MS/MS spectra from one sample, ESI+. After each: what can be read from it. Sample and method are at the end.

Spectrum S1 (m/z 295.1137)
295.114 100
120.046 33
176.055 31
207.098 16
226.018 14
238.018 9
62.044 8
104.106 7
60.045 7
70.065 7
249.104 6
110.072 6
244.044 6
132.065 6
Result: Low-mass fragments fit 132.065 C5H10NO3+, 104.106 C5H14NO+, 70.065 C4H8N+, 60.045 C2H6NO+. Commonly read as 104.106 (choline), 70.065 (proline immonium), though other structures fit. No confident formula. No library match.

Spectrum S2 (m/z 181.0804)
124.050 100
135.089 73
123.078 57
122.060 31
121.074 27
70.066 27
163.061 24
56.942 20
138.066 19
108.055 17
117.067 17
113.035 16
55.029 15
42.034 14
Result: Low-mass fragments fit 70.066 C4H8N+, 55.029 C2H3N2+, 42.034 C2H4N+. Commonly read as 70.066 (proline immonium), though other structures fit. No confident formula. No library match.

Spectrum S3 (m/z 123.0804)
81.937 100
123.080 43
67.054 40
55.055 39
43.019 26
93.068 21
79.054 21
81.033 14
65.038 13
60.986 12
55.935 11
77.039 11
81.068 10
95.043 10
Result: Likely formula C8H10O ([M+H]+, ion C8H11O+).

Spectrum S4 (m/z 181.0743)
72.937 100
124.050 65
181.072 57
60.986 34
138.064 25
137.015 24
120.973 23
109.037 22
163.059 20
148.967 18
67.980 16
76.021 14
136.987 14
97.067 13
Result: No confident formula. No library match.

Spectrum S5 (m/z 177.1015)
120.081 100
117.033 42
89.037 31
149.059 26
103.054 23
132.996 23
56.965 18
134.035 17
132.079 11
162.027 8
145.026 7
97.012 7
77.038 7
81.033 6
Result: Tentative composition C10H13N2O+.
Peak formulas, by exact mass: 77.038: C6H5+; 81.033: C5H5O+; 89.037: C7H5+; 103.054: C8H7+; 117.033: C8H5O+; 120.081: C8H10N+; 132.079: C9H10N+

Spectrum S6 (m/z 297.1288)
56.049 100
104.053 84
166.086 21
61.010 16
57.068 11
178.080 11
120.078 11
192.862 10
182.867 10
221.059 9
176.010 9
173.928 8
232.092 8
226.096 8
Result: Likely H-Met-Phe-OH, CSCCC(N)C(=O)NC(Cc1ccccc1)C(=O)O or a close isomer (C14H20N2O3S, [M+H]+). Class: Carboxylic acids and derivatives. A better scan would help confirm this.
Possible structures for C14H20N2O3S [M+H]+ (probability): H-Met-Phe-OH, CSCCC(N)C(=O)NC(Cc1ccccc1)C(=O)O 0.75; none of these 0.25
Peak formulas, by exact mass: 56.049: C3H6N+; 61.010: C2H5S+; 104.053: C4H10NS+; 166.086: C9H12NO2+

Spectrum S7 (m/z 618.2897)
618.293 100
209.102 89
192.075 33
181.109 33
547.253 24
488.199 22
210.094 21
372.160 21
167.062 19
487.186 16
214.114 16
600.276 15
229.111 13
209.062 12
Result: Precursor loses H2O to 600.276. No confident formula. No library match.

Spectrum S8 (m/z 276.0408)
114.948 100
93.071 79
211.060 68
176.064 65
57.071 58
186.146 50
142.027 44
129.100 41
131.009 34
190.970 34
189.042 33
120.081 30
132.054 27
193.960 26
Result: Low-mass fragments fit 57.071 C4H9+. No confident formula. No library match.

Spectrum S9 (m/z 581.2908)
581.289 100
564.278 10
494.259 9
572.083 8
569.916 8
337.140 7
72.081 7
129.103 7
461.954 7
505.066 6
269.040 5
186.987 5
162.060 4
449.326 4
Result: Low-mass fragments fit 129.103 C6H13N2O+, 72.081 C4H10N+. No confident formula. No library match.

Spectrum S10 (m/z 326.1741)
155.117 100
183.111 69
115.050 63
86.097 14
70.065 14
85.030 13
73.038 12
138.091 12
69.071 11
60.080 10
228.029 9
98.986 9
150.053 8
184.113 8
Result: Low-mass fragments fit 86.097 C5H12N+, 73.038 C2H5N2O+, 70.065 C4H8N+, 69.071 C5H9+, 60.080 C3H10N+. No confident formula. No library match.

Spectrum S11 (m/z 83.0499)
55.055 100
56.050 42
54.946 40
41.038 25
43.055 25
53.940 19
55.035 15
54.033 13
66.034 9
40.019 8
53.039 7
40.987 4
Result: Precursor loses CO to 55.055, C2H2O to 41.038. Low-mass fragments fit 55.055 C4H7+, 53.039 C4H5+, 43.055 C3H7+, 41.038 C3H5+, 40.019 C2H2N+. No confident formula. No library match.

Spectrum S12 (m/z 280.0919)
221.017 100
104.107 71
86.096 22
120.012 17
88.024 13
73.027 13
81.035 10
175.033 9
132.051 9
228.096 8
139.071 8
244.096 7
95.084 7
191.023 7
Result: Tentatively Glycero-3-phosphocholine, C[N+](C)(C)CCOP(=O)([O-])OCC(O)CO (C8H20NO6P, [M+Na]+). Class: Glycerophospholipids.
Possible structures for C8H20NO6P [M+Na]+ (probability): Glycero-3-phosphocholine, C[N+](C)(C)CCOP(=O)([O-])OCC(O)CO 0.62; beta-glycerylphosphocholine, C[N+](C)(C)CCOP(=O)([O-])OC(CO)CO 0.07; none of these 0.31
Peak formulas, by exact mass: 73.027: C3H5O2+; 81.035: C5H5O+; 86.096: C5H12N+; 104.107: C5H14NO+; 221.017: C5H11NaO6P+; 244.096: C7H19NO6P+

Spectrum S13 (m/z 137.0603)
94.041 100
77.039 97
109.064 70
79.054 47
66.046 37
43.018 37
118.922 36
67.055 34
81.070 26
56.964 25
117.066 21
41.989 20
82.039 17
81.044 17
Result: Likely formula C8H8O2 ([M+H]+, ion C8H9O2+).
Possible structures for C8H8O2 [M+H]+ (probability): alpha-Methyl-2-furanacrolein, CC(C=O)=Cc1ccco1 0.06; 3-(5-Methyl-2-furyl)prop-2-enal, Cc1ccc(C=CC=O)o1 0.04; Anisaldehyde, COc1ccc(C=O)cc1 0.03; none of these 0.87
Peak formulas, by exact mass: 43.018: C2H3O+; 67.055: C5H7+; 77.039: C6H5+; 79.054: C6H7+; 81.070: C6H9+; 109.064: C7H9O+

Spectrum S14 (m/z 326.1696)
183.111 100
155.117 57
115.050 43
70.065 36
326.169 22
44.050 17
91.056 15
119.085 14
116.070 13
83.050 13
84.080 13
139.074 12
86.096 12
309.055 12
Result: Low-mass fragments fit 116.070 C5H10NO2+, 86.096 C5H12N+, 84.080 C5H10N+, 83.050 C5H7O+, 70.065 C4H8N+, 44.050 C2H6N+. Commonly read as 70.065 (proline immonium), though other structures fit. No confident formula. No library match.

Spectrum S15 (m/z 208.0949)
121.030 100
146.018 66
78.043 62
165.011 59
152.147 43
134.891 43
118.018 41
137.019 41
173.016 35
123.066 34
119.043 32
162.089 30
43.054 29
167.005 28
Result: Tentative composition C11H14NO3+. This spectrum alone may not be enough to confirm it. Some main peaks are unassigned, so the spectrum may be mixed.

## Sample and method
Organism or sample type: Homo sapiens
Instrument: 6545 Q-TOF LC/MS
Title: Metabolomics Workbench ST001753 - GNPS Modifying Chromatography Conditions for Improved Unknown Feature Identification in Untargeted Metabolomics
